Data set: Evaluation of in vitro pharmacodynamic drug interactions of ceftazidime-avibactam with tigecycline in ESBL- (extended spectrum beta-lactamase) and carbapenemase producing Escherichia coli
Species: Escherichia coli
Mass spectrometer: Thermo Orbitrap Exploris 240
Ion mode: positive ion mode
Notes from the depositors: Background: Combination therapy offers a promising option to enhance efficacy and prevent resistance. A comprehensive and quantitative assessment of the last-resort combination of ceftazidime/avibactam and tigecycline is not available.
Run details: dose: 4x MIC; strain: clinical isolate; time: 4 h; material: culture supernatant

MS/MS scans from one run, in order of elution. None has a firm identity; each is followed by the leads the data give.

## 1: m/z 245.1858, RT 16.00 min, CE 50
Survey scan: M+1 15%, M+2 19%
52.9023;4
69.0699;8 [C5H9+]
70.0649;24 [C4H8N+]
75.9535;4
84.0808;10 [C5H10N+]
86.0963;100 [C5H12N+]
98.0600;6 [C5H8NO+]
120.0813;4 [C8H10N+]
129.1033;8
225.2619;5
What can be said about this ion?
[M+H]+ of C12H24N2O3; a weak lead is H-Leu-Ile-OH, CCC(C)C(NC(=O)C(N)CC(C)C)C(=O)O or something close to it. Class: Carboxylic acids and derivatives.

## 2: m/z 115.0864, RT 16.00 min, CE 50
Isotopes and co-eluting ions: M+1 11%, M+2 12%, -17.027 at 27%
70.0650;100 [C4H8N+ loss of CH3NO]
97.0763;5 [C5H9N2+ loss of H2O]
115.0868;8 [C5H11N2O+ precursor]
What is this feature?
Composition C5H11N2O+; not identified further. Class: Carboxylic acids and derivatives.
Possible structures (probability): Ornithine, NCCCC(N)C(=O)O as [M+H-H2O]+ 30% | prolinamide, NC(=O)C1CCCN1 as [M+H]+ 8% | 3-aminopiperidin-2-one, NC1CCCNC1=O as [M+H]+ 4% | other 58%

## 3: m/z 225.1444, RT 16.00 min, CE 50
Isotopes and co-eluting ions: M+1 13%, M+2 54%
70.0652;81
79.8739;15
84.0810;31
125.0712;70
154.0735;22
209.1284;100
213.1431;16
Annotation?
Unknown.

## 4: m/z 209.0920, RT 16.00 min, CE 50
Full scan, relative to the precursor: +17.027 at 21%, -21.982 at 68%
48.0472;14
70.0652;100 [C4H8N+]
84.0443;41 [C4H6NO+]
84.0807;23 [C5H10N+]
181.0975;21 [C9H13N2O2+ loss of CO]
Annotation?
Composition C10H13N2O3+; not identified further.
Possible structures for C10H14N2O4 [M+H-H2O]+ (probability): PyroGlu-Pro, O=C1CCC(C(=O)N2CCCC2C(=O)O)N1 29% | other 71%

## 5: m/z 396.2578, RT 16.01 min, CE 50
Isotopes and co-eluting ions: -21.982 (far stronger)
151.0841;73 [C6H12N2NaO+]
169.0945;32 [C6H14N2NaO2+]
268.1641;100
396.2589;90 [C17H35N5NaO4+ precursor]
Identity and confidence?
Likely formula C17H35N5O4 ([M+Na]+, ion C17H35N5NaO4+). This scan alone may not settle the call.
Possible structures for C17H35N5O4 [M+Na]+ (probability): lysylvalyllysine, CC(C)C(NC(=O)C(N)CCCCN)C(=O)NC(CCCCN)C(=O)O 22% | other 78%

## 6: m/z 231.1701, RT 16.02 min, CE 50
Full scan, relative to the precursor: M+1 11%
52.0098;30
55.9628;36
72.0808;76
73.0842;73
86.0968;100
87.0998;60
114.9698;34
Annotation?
Likely formula C11H22N2O3 ([M+H]+, ion C11H23N2O3+). Much of the strong signal is not assigned to this ion.

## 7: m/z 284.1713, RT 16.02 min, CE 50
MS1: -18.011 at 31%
84.0809;35 [C5H10N+]
96.0577;9
110.0711;100 [C5H8N3+]
156.0769;41 [C6H10N3O2+]
What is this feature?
Likely lysylhistidine, NCCCCC(N)C(=O)NC(Cc1cnc[nH]1)C(=O)O or a close isomer (C12H21N5O3, [M+H]+). Class: Carboxylic acids and derivatives.
Possible structures for C12H21N5O3 [M+H]+ (probability): lysylhistidine, NCCCCC(N)C(=O)NC(Cc1cnc[nH]1)C(=O)O 71% | other 29%

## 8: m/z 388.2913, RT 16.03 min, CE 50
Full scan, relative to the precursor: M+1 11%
57.0229;4
84.0807;100 [C5H10N+]
129.1022;17 [C6H13N2O+]
222.0188;4
270.7857;4
353.1148;4
380.9065;5
What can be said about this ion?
Likely formula C18H37N5O4 ([M+H]+, ion C18H38N5O4+). This scan alone may not settle the call.
